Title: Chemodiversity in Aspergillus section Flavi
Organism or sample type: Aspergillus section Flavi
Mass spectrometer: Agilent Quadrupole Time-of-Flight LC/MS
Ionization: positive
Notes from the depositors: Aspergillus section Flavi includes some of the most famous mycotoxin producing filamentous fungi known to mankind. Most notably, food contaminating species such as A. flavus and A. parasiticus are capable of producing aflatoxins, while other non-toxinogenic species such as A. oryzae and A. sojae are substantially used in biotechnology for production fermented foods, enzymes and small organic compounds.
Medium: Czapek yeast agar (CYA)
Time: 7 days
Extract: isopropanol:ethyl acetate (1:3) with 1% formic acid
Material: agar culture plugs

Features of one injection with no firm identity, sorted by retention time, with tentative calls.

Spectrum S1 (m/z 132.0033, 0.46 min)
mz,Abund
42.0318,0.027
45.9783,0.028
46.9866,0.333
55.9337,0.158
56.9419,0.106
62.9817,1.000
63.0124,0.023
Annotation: Likely inorganic or metal-containing ion. Estimated probability 0.80.

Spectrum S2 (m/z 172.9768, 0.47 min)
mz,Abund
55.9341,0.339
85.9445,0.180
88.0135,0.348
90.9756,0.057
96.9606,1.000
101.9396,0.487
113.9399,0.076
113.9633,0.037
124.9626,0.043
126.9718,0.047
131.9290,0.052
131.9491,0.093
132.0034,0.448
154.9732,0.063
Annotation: Likely inorganic or metal-containing ion. Estimated probability 0.80.

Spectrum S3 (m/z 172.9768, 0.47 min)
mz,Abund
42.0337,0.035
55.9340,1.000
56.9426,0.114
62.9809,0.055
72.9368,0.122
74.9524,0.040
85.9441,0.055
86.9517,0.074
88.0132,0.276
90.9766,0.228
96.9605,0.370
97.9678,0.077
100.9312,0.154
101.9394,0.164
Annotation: Likely inorganic or metal-containing ion. Estimated probability 0.80.

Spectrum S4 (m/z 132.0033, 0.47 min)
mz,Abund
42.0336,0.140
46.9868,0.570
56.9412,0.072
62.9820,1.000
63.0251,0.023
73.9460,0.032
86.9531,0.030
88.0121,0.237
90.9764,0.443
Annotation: Likely inorganic or metal-containing ion. Estimated probability 0.80.

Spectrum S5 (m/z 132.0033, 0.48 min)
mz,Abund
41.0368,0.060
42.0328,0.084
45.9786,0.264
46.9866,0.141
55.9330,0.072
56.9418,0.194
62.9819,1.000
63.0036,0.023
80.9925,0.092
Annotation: Likely inorganic or metal-containing ion. Estimated probability 0.80.

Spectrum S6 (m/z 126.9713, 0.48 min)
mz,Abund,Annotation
55.9332,0.278,
84.9598,0.149,CH3Cl2+
96.9606,1.000,C2H3Cl2+
96.9890,0.038,
98.9610,0.106,
Annotation: Tentative composition C3H5Cl2O+. This scan alone may not settle the call. Estimated probability 0.87.
Candidates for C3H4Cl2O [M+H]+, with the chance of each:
  Bis(chloromethyl) ketone, O=C(CCl)CCl, p=0.26
  2,3-dichlorocyclopropan-1-ol, OC1C(Cl)C1Cl, p=0.04
  3,3-dichlorooxetane, ClC1(Cl)COC1, p=0.04
  something else, p=0.66

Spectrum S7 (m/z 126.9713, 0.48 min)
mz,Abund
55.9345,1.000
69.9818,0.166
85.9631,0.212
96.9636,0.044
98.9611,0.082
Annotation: Likely inorganic or metal-containing ion. Estimated probability 0.80.

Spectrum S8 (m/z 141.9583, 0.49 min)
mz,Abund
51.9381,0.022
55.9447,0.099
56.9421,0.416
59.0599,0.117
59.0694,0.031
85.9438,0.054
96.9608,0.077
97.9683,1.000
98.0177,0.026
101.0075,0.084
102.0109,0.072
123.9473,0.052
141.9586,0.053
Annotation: Likely inorganic or metal-containing ion. Estimated probability 0.80.

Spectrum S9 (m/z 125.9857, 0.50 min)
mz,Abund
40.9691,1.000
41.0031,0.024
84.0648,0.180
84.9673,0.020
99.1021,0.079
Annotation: Likely inorganic or metal-containing ion. This scan alone may not settle the call. Estimated probability 0.78.

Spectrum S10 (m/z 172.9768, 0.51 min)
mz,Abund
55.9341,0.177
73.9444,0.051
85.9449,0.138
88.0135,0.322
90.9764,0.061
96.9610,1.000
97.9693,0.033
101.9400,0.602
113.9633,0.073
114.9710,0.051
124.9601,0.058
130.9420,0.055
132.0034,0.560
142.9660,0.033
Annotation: Likely inorganic or metal-containing ion. Estimated probability 0.80.

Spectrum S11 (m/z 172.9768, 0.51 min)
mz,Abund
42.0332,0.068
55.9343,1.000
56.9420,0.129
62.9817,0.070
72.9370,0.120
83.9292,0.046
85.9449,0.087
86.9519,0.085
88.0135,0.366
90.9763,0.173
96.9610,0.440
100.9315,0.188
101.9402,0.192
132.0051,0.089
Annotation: Likely inorganic or metal-containing ion. Estimated probability 0.80.

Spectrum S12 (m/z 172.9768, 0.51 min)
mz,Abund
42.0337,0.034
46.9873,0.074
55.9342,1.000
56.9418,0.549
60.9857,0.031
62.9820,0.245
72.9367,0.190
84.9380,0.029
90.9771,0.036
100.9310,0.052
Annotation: Likely inorganic or metal-containing ion. Estimated probability 0.80.

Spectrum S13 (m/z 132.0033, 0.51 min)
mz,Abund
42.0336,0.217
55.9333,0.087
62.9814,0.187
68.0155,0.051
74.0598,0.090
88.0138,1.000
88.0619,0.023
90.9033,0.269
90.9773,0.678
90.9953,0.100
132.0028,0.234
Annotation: Likely inorganic or metal-containing ion. This scan alone may not settle the call. Estimated probability 0.78.

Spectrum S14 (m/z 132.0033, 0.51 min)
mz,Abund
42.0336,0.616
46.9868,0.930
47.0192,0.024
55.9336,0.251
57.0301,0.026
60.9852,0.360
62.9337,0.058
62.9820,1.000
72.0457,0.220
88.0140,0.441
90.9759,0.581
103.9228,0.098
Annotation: Likely inorganic or metal-containing ion. Estimated probability 0.80.

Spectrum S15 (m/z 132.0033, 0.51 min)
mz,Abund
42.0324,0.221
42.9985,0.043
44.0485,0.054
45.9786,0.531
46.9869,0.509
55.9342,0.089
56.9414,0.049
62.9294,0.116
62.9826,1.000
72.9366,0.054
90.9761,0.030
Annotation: Likely inorganic or metal-containing ion. Estimated probability 0.80.

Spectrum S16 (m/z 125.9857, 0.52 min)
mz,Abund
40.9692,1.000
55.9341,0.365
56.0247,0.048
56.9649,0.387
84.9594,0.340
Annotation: Likely inorganic or metal-containing ion. Estimated probability 0.80.

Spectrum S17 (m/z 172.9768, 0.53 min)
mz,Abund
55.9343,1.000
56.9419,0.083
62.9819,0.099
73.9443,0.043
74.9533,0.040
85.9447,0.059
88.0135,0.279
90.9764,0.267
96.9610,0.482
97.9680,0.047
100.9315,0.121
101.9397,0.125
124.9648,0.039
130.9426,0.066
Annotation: Likely inorganic or metal-containing ion. Estimated probability 0.80.

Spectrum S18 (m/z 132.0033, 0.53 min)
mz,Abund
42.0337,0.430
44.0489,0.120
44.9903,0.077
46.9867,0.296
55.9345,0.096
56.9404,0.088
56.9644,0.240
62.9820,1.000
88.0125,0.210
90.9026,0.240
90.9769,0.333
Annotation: Likely inorganic or metal-containing ion. Estimated probability 0.80.

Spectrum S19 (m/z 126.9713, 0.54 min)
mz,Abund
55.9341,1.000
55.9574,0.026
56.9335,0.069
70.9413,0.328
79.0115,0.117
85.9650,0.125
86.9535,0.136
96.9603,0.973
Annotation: Likely inorganic or metal-containing ion. Estimated probability 0.80.

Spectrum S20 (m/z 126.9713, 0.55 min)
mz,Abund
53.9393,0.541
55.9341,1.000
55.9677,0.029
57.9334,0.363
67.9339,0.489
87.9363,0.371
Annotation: Tentative composition C3H5Cl2O+. This scan alone may not settle the call. Some main peaks are unassigned, so the spectrum may be mixed.

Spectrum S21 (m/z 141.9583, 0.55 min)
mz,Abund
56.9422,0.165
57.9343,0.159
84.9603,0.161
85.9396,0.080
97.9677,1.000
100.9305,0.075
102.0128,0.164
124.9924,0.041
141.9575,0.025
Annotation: Likely inorganic or metal-containing ion. Estimated probability 0.80.

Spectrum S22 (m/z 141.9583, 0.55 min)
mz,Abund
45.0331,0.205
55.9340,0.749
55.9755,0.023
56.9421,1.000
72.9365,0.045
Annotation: Likely inorganic or metal-containing ion. Estimated probability 0.80.

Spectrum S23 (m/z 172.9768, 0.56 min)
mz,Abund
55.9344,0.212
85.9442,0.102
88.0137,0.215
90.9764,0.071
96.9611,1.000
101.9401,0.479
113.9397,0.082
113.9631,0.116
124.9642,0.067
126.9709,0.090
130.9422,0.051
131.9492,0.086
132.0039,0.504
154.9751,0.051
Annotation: Likely inorganic or metal-containing ion. Estimated probability 0.80.

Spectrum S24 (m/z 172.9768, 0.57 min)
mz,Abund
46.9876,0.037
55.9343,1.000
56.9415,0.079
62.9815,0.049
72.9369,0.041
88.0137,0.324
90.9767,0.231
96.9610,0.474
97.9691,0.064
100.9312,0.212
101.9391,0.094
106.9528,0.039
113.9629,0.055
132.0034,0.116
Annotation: Likely inorganic or metal-containing ion. Estimated probability 0.80.

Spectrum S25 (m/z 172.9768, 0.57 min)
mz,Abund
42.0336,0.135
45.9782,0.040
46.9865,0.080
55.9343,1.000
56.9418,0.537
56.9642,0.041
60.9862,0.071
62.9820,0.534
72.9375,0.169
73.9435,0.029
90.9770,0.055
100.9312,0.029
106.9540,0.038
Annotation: Likely inorganic or metal-containing ion. Estimated probability 0.80.

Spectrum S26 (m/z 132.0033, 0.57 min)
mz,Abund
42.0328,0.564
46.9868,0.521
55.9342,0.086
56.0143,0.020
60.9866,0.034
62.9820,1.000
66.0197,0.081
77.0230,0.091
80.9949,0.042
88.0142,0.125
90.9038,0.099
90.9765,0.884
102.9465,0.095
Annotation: Likely inorganic or metal-containing ion. Estimated probability 0.80.

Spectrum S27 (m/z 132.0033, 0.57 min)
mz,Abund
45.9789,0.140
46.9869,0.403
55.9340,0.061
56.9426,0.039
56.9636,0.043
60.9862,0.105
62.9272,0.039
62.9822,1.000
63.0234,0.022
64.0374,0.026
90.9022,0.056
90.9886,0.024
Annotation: Likely inorganic or metal-containing ion. Estimated probability 0.80.

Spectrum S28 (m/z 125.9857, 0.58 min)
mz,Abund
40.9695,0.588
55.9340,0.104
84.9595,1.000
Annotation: Likely inorganic or metal-containing ion. Estimated probability 0.80.

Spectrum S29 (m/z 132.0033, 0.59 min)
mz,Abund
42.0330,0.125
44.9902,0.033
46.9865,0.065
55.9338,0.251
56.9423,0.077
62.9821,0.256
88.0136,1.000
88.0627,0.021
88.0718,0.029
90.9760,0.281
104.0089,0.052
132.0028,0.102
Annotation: Likely inorganic or metal-containing ion. This scan alone may not settle the call. Estimated probability 0.78.
